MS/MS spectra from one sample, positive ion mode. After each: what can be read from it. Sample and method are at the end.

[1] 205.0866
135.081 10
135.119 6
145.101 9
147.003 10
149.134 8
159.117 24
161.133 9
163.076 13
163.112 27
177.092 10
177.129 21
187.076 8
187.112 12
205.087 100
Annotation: Best ion formula, uncertain: C12H13O3+. A better scan would help confirm this. RT 17.8 min.

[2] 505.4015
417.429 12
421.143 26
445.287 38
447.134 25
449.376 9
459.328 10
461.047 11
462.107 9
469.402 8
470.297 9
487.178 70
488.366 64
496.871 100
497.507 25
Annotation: Best ion formula, uncertain: C30H53N2O4+. A better scan would help confirm this. Some main peaks are unassigned, so the spectrum may be mixed. RT 17.8 min.

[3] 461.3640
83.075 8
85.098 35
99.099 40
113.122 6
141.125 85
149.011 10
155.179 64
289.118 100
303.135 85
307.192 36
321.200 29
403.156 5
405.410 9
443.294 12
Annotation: Best ion formula, uncertain: C29H49O4+. A better scan would help confirm this. Some main peaks are unassigned, so the spectrum may be mixed. RT 17.9 min.

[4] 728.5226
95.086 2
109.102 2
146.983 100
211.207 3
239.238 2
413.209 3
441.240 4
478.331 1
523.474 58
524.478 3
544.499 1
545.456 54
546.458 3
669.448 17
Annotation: Likely formula C38H76NO8P ([M+Na]+, ion C38H76NNaO8P+). Likely class: Glycerophospholipids. Confidence 0.90. RT 18.0 min.
Annotated peaks: 669.448 = C35H67NaO8P+ loss of C3H9N; 545.456 = C33H62NaO4+ loss of C5H14NO4P; 523.474 = C33H63O4+; 441.240 = C21H39NaO6P+; 146.983 = C2H5NaO4P+

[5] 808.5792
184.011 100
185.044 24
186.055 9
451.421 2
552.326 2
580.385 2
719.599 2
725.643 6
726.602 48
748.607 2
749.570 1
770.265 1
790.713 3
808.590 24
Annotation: Best ion formula, uncertain: C46H81NO8P+. The selected precursor is its M+2 isotope peak. RT 18.1 min.

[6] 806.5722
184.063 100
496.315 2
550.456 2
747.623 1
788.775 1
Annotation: Best ion formula, uncertain: C46H81NO8P+. A better scan would help confirm this. RT 18.1 min.

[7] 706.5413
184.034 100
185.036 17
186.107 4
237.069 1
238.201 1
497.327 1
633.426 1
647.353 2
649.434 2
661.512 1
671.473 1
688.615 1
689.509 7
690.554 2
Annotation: Best ion formula, uncertain: C38H77NO8P+. Another ion of the same compound would help confirm this. RT 18.2 min.

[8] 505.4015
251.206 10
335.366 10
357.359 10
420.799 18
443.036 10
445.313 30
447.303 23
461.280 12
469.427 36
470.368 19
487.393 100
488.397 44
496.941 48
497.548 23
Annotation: Best ion formula, uncertain: C30H53N2O4+. RT 18.2 min.

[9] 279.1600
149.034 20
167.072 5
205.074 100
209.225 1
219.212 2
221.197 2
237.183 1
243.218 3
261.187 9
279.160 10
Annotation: The ion is C16H23O4+. A better scan would help confirm this. Some main peaks are unassigned, so the spectrum may be mixed. RT 18.2 min.

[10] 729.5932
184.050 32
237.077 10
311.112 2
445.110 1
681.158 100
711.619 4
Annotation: Best ion formula, uncertain: C41H82N2O6P+. A better scan would help confirm this. Some main peaks are unassigned, so the spectrum may be mixed. RT 18.5 min.

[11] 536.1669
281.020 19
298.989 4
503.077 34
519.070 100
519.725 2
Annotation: Reads as siloxane background ion. A better scan would help confirm this. Confidence 0.93. RT 18.5 min.

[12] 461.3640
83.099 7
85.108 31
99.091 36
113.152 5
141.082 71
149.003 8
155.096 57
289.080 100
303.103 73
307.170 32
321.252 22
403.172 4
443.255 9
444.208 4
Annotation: The ion is C29H49O4+. A better scan would help confirm this. Some main peaks are unassigned, so the spectrum may be mixed. RT 18.7 min.

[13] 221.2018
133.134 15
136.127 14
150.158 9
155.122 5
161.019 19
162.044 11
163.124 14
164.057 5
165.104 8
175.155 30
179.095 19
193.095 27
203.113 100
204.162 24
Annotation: No formula scored well. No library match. RT 18.7 min.

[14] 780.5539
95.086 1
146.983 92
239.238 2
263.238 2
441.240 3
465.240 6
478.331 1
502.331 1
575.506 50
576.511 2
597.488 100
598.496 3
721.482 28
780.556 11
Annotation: Likely formula C42H80NO8P ([M+Na]+, ion C42H80NNaO8P+). Likely class: Glycerophospholipids. Confidence 0.83. RT 18.7 min.
Annotated peaks: 780.556 = C42H80NNaO8P+ precursor; 721.482 = C39H71NaO8P+ loss of C3H9N; 575.506 = C37H67O4+; 465.240 = C23H39NaO6P+; 146.983 = C2H5NaO4P+

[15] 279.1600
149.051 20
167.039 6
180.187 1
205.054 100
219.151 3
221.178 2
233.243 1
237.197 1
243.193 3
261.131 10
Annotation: The ion is C16H23O4+. A better scan would help confirm this. Some main peaks are unassigned, so the spectrum may be mixed. RT 19.0 min.

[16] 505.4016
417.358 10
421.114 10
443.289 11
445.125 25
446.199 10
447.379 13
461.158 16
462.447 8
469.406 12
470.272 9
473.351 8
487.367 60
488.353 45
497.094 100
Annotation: Best ion formula, uncertain: C30H53N2O4+. A better scan would help confirm this. RT 19.1 min.

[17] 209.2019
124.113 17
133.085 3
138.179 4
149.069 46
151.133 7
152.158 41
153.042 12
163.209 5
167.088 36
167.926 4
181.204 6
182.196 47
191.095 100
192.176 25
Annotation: The ion is C13H25N2+. A better scan would help confirm this. RT 19.2 min.

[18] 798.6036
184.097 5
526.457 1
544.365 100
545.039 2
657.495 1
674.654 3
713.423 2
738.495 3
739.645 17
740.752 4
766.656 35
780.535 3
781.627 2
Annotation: The ion is C45H85NO8P+. A better scan would help confirm this. Some main peaks are unassigned, so the spectrum may be mixed. RT 19.2 min.

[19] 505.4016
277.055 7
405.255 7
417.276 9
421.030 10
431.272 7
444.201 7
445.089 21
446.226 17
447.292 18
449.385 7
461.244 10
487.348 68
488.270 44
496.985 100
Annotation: Best ion formula, uncertain: C30H53N2O4+. A better scan would help confirm this. RT 19.4 min.

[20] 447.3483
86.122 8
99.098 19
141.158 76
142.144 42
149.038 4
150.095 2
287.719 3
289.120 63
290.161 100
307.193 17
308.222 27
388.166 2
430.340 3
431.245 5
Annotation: Best ion formula, uncertain: C28H47O4+. Some main peaks are unassigned, so the spectrum may be mixed. RT 19.4 min.

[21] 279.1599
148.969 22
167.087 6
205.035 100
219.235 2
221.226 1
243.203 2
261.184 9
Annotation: Best ion formula, uncertain: C16H23O4+. Some main peaks are unassigned, so the spectrum may be mixed. RT 19.4 min.

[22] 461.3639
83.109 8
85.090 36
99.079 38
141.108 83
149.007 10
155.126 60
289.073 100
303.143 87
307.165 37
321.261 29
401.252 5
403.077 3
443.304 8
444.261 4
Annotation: The ion is C29H49O4+. A better scan would help confirm this. Some main peaks are unassigned, so the spectrum may be mixed. RT 19.6 min.

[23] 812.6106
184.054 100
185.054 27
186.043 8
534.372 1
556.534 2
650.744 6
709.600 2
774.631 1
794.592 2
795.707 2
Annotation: Best ion formula, uncertain: C46H85NO8P+. The selected precursor is its M+2 isotope peak. RT 19.9 min.

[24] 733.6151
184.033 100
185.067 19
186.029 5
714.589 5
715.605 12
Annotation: Best ion formula, uncertain: C42H86O7P+. A better scan would help confirm this. Some main peaks are unassigned, so the spectrum may be mixed. RT 20.1 min.

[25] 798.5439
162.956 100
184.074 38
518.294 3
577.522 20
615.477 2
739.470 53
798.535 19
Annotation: Likely formula C42H82NO8P ([M+K]+, ion C42H82KNO8P+). Likely class: Glycerophospholipids. Confidence 0.86. RT 20.2 min.
Annotated peaks: 798.535 = C42H82KNO8P+ precursor; 739.470 = C39H73KO8P+ loss of C3H9N; 577.522 = C37H69O4+; 162.956 = C2H5KO4P+

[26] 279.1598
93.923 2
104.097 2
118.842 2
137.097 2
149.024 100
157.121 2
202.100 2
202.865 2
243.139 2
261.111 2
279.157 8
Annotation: Tentatively Dibutyl phthalate, CCCCOC(=O)c1ccccc1C(=O)OCCCC or a related isomer (C16H22O4, [M+H]+). Likely class: Benzene and substituted derivatives. Confidence 0.52. RT 20.3 min.
Annotated peaks: 279.157 = C16H23O4+ precursor; 149.024 = C8H5O3+ loss of C8H18O
Chance of each structure for C16H22O4 [M+H]+: Dibutyl phthalate, CCCCOC(=O)c1ccccc1C(=O)OCCCC (52%); Diisobutyl phthalate, CC(C)COC(=O)c1ccccc1C(=O)OCC(C)C (6%); Octyl hydrogen phthalate, CCCCCCCCOC(=O)c1ccccc1C(=O)O (5%); not listed (37%)

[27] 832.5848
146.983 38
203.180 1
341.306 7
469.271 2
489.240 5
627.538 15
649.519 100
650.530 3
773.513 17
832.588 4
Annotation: Tentatively the lipid PC 38:4 (C46H84NO8P, [M+Na]+). Confidence 0.50. RT 20.5 min.
Annotated peaks: 832.588 = C46H84NNaO8P+ precursor; 773.513 = C43H75NaO8P+ loss of C3H9N; 627.538 = C41H71O4+; 489.240 = C25H39NaO6P+; 341.306 = C21H41O3+; 146.983 = C2H5NaO4P+

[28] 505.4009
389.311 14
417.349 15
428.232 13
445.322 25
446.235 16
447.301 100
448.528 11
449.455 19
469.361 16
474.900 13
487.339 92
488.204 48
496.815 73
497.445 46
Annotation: Best ion formula, uncertain: C30H53N2O4+. A better scan would help confirm this. RT 20.5 min.

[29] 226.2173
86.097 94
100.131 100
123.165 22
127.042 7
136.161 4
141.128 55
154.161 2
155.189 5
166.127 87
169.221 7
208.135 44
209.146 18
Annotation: Low-mass fragments fit 141.128 C9H17O+, 86.097 C5H12N+. Often a marker: 86.097 (leucine or isoleucine immonium); isomers are possible. No formula scored well. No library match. RT 20.7 min.

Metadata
Mass spectrometer: LTQ Velos ETD
Method: lipidomics LC-MS/MS positive mode
Run type: pooled QC
Project: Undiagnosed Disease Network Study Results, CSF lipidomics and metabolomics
